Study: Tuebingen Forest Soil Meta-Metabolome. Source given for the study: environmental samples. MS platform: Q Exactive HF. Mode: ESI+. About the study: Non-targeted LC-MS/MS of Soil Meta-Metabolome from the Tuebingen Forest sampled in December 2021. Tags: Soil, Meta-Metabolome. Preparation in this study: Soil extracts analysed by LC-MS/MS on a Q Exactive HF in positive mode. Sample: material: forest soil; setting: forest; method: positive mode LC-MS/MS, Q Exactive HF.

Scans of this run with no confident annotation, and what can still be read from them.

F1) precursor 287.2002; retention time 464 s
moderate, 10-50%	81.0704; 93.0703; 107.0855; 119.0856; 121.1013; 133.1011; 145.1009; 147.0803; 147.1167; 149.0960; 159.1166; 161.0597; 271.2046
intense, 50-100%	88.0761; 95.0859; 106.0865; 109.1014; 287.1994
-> Best ion formula, uncertain: C19H27O2+. Confidence 0.87.

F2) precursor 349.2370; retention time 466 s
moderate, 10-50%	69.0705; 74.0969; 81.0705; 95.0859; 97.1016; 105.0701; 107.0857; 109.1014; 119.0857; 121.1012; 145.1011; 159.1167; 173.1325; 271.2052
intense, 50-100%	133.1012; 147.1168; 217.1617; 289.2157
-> Precursor loses C2H4O2 to 289.2157. C21H33O4+; most likely C21H32O4 as [M+H]+. No structure assigned. Confidence 0.84.

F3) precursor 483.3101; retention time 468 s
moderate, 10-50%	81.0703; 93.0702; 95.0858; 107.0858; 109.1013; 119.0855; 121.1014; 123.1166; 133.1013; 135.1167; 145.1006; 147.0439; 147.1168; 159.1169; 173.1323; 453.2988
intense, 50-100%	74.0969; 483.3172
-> Small ions: 123.1166 C9H15+, 119.0855 C9H11+, 109.1013 C8H13+, 107.0858 C8H11+, 95.0858 C7H11+, 93.0702 C7H9+, 81.0703 C6H9+, 74.0969 C4H12N+.

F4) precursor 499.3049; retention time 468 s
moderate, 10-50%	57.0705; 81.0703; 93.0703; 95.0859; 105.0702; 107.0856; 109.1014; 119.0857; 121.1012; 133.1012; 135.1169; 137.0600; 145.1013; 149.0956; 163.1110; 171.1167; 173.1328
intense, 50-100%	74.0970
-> Best ion formula, uncertain: C30H43O6+. Confidence 0.82.

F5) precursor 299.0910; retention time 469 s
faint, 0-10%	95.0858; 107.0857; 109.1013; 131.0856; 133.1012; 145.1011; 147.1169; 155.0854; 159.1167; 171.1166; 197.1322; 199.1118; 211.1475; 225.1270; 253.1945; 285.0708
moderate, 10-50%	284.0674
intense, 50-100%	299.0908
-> [M+H]+ of C17H14O5; a weak lead is Apigenin dimethyl ether, COc1ccc(-c2cc(=O)c3c(O)cc(OC)cc3o2)cc1 or something close to it.

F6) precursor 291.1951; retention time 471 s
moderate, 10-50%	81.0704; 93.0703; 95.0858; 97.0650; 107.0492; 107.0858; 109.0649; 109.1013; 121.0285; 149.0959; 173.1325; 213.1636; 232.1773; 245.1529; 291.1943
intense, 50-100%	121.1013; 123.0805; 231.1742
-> Precursor loses C2H6O to 245.1529, C2H4O2 to 231.1742. C18H27O3+; most likely C18H26O3 as [M+H]+. No structure assigned. Confidence 0.90.
Chance of each structure for C18H26O3 [M+H]+: COC(=O)C1(C)CCCC2(C)C3CCC(=O)C=C3CCC12: 28% | COC(=O)C1(C)CCCC2(C)C3=CC(=O)CCC3CCC12: 6% | C=C1CCC2C(C(=O)OC)CCCC2(C)C1C=CC(C)=O: 5% | not listed: 61%

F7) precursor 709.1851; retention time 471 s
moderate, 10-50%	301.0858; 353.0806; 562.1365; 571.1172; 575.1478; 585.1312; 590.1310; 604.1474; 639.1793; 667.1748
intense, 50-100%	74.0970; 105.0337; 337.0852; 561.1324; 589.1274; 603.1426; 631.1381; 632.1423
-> Precursor loses C2H2O to 667.1748, C6H6 to 631.1381.

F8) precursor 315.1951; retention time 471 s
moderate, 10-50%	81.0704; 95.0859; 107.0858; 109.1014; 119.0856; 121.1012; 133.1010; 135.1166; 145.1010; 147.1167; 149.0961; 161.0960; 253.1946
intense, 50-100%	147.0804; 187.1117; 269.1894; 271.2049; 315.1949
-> Precursor loses CO2 to 271.2049, CH2O2 to 269.1894. C20H27O3+; most likely C20H26O3 as [M+H]+. No structure assigned. Confidence 0.71.
